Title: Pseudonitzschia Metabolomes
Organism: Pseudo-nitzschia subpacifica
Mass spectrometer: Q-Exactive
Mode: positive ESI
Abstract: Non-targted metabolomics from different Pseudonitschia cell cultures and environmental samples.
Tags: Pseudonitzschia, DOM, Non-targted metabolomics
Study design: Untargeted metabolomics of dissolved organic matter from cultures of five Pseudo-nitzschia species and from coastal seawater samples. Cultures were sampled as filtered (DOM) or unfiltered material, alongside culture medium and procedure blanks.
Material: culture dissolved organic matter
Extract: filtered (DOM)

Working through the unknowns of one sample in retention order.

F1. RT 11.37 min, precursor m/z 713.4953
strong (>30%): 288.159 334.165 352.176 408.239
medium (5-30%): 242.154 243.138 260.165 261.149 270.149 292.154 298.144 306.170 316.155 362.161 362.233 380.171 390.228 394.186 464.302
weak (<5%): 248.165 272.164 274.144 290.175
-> Tentative formulas, best first: C38H69N2O10+ 0.29.

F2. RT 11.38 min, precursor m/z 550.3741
strong (>30%): 217.123 [C14H17O2+] 258.149 [C16H20NO2+] 276.160 [C16H22NO3+] 378.228 [C21H32NO5+] 550.376 [C31H52NO7+ (precursor)]
medium (5-30%): 149.096 [C10H13O+] 172.113 [C12H14N+] 189.128 [C13H17O+] 190.122 [C12H16NO+] 192.066 [C10H10NO3+] 216.139 [C14H18NO+] 234.150 [C14H20NO2+] 235.133 [C14H19O3+] 304.155 [C17H22NO4+] 322.165 [C17H24NO5+] 332.222 [C20H30NO3+] 336.183 364.176 [C19H26NO6+] 434.291 [C25H40NO5+]
weak (<5%): 230.153 286.143 308.149 392.243 438.252 490.352
-> Ion formula probably C31H52NO7+. This scan alone may not settle the call.

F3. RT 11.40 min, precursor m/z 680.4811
strong (>30%): 439.204 [C26H32O4P+] 495.267 [C30H40O4P+] 551.329 [C34H48O4P+] 607.392 [C38H56O4P+] 663.455 [C42H64O4P+]
medium (5-30%): 327.078 [C18H16O4P+] 383.142 [C22H24O4P+]
-> [M+NH4]+ of C42H63O4P, probably Tris(2,4-di-tert-butylphenyl)phosphate, CC(C)(C)c1ccc(OP(=O)(Oc2ccc(C(C)(C)C)cc2C(C)(C)C)Oc2ccc(C(C)(C)C)cc2C(C)(C)C)c(C(C)(C)C)c1. Likely class: Organic phosphoric acids and derivatives.
Ranked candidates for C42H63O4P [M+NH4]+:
Tris(2,4-di-tert-butylphenyl)phosphate, CC(C)(C)c1ccc(OP(=O)(Oc2ccc(C(C)(C)C)cc2C(C)(C)C)Oc2ccc(C(C)(C)C)cc2C(C)(C)C)c(C(C)(C)C)c1 (0.84)
something else (0.16)

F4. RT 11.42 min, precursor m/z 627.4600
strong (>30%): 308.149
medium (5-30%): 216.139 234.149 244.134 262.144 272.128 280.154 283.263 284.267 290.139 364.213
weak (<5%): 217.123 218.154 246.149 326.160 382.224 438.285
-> Tentative formulas, best first: C34H63N2O8+ 0.09.

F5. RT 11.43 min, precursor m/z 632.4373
strong (>30%): 211.097 [C11H15O4+]
medium (5-30%): 193.086 [C11H13O3+] 271.118 [C13H19O6+]
weak (<5%): 239.091 253.107 572.393
-> Ion formula probably C33H62NO10+. Another ion of the same compound would help confirm this.

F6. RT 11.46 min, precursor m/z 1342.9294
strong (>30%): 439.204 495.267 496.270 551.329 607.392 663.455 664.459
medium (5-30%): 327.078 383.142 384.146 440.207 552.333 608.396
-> Composition C84H130NO8P2+; not identified further. Another ion of the same compound would help confirm this.

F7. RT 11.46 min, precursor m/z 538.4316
strong (>30%): 236.129 [C13H18NO3+] 283.263 [C18H35O2+]
medium (5-30%): 149.097 [C10H13O+] 191.107 [C12H15O2+] 208.134 [C12H18NO2+] 254.139 [C13H20NO4+] 278.139 296.149 366.266
weak (<5%): 89.060 166.051 190.123 [C12H16NO+] 218.119 [C13H16NO2+] 237.112 [C13H17O4+] 250.144 [C14H20NO3+] 408.275
-> Ion formula probably C28H60NO8+.

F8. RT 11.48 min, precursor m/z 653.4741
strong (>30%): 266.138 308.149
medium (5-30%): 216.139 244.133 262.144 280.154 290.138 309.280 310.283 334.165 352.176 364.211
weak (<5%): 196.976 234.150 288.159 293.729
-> Tentative formulas, best first: C36H65N2O8+ 0.58. Under C36H65N2O8+: assigned ions: 364.211 C20H30NO5+, 352.176 C18H26NO6+, 334.165 C18H24NO5+, 309.280 C20H37O2+, 308.149 C16H22NO5+, 288.159 C17H22NO3+, 280.154 C15H22NO4+, 266.138 C14H20NO4+, 262.144 C15H20NO3+, 244.133 C15H18NO2+, 234.150 C14H20NO2+, 216.139 C14H18NO+.

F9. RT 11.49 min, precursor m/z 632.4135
strong (>30%): 193.086 [C11H13O3+] 211.097 [C11H15O4+] 632.414 [C34H59NNaO8+ (precursor)]
medium (5-30%): 165.091 [C10H13O2+] 221.082 [C12H13O4+] 239.091 [C12H15O5+] 257.102 [C12H17O6+] 271.118 [C13H19O6+]
-> Ion formula probably C34H59NNaO8+. Another ion of the same compound would help confirm this.

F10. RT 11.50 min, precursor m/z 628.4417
strong (>30%): 284.149 [C14H22NO5+] 396.275 [C22H38NO5+] 568.422 [C32H58NO7+]
medium (5-30%): 121.065 [C8H9O+] 137.060 [C8H9O2+] 154.087 [C8H12NO2+] 154.123 [C9H16NO+] 172.097 [C8H14NO3+] 182.081 [C9H12NO3+] 183.065 [C9H11O4+] 200.092 [C9H14NO4+] 238.144 [C13H20NO3+] 266.139 [C14H20NO4+] 266.212 [C16H28NO2+] 308.149 [C16H22NO5+] 309.152 344.172 [C16H26NO7+] 456.296 [C24H42NO7+] 508.400 [C30H54NO5+]
weak (<5%): 93.070 [C7H9+] 155.070 165.055 201.076 210.076 242.102 [C11H16NO5+] 260.114 326.160 [C16H24NO6+] 350.270
-> C34H62NO9+; most likely C34H61NO9 as [M+H]+. No structure assigned.

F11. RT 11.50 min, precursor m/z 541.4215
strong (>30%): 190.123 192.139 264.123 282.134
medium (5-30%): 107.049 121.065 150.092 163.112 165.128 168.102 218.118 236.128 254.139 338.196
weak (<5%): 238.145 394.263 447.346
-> Tentative formulas, best first: C30H57N2O6+ 0.84. If right, neutral C30H53NO6, [M+NH4]+. Under C30H57N2O6+: main product ions: 282.134 C14H20NO5+, 264.123 C14H18NO4+, 254.139 C13H20NO4+, 236.128 C13H18NO3+, 218.118 C13H16NO2+, 192.139 C12H18NO+, 190.123 C12H16NO+, 168.102 C9H14NO2+, 165.128 C11H17O+, 163.112 C11H15O+, 150.092 C9H12NO+, 121.065 C8H9O+, 107.049 C7H7O+.

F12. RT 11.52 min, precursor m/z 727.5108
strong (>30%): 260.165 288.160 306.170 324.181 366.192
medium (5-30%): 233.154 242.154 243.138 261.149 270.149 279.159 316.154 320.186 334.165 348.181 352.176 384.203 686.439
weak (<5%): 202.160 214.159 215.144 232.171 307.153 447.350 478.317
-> Tentative formulas, best first: C39H71N2O10+ 0.63. Under C39H71N2O10+: assigned ions: 384.203 C19H30NO7+, 366.192 C19H28NO6+, 352.176 C18H26NO6+, 348.181 C19H26NO5+, 334.165 C18H24NO5+, 324.181 C17H26NO5+, 320.186 C18H26NO4+, 316.154 C18H22NO4+, 306.170 C17H24NO4+, 288.160 C17H22NO3+, 279.159 C16H23O4+, 270.149 C17H20NO2+, 261.149 C16H21O3+, 260.165 C16H22NO2+, 243.138 C16H19O2+, 242.154 C16H20NO+, 233.154 C15H21O2+, 215.144 C15H19O+, 214.159 C15H20N+.

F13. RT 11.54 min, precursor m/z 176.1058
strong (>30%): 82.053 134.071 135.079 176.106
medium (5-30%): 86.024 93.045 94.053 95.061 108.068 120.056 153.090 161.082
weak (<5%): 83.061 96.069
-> Fragments with one fitting formula: 161.082 C8H9N4+, 134.071 C7H8N3+, 120.056 C6H6N3+.

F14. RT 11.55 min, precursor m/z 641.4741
strong (>30%): 234.149 [C14H20NO2+] 280.154 [C15H22NO4+]
medium (5-30%): 176.144 [C12H18N+] 207.138 [C13H19O2+] 216.139 [C14H18NO+] 262.144 [C15H20NO3+] 298.165 [C15H24NO5+] 322.165 [C17H24NO5+]
weak (<5%): 121.101 189.128 [C13H17O+] 235.133 [C14H19O3+] 244.134 340.177 [C17H26NO6+]
-> Ion formula probably C35H65N2O8+.

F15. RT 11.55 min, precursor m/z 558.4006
strong (>30%): 197.081 [C10H13O4+] 215.092 [C10H15O5+]
medium (5-30%): 109.065 [C7H9O+] 151.076 [C9H11O2+] 169.086 [C9H13O3+] 179.071 [C10H11O3+] 309.206 [C18H29O4+]
weak (<5%): 187.097 241.070 327.217 [C18H31O5+] 447.347
-> C30H56NO8+; most likely C30H52O8 as [M+NH4]+. No structure assigned.

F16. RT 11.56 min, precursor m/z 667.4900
strong (>30%): 234.149 [C14H20NO2+] 280.154 [C15H22NO4+]
medium (5-30%): 207.138 [C13H19O2+] 216.139 [C14H18NO+] 244.134 [C15H18NO2+] 262.144 [C15H20NO3+] 290.139 [C16H20NO4+] 298.165 [C15H24NO5+] 308.149 [C16H22NO5+] 322.165 [C17H24NO5+]
weak (<5%): 189.128 340.177 [C17H26NO6+] 452.303
-> Ion formula probably C37H67N2O8+.
